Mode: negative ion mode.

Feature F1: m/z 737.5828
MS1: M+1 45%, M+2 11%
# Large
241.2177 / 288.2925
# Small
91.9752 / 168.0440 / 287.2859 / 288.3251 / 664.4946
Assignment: Candidate ion formulas, none certain: C39H82N2O8P-, score 0.17. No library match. Retention time: 10.0 min. Collision energy 27.5.

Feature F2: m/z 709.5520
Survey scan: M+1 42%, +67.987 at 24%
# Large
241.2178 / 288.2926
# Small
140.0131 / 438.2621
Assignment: Candidate ion formulas, none certain: C37H78N2O8P-, score 0.31. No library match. Retention time: 10.0 min. Collision energy 27.5.

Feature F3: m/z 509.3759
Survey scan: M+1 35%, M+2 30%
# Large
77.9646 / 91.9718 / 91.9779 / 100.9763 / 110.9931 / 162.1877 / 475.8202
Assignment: The ion is C31H54ClO3-. Another ion of the same compound would help confirm this. Much of the strong signal is not assigned to this ion. Retention time: 10.3 min. Collision energy 27.5.

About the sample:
Mass spectrometer: Thermo Q Exactive Orbitrap
Run type: blank
Project: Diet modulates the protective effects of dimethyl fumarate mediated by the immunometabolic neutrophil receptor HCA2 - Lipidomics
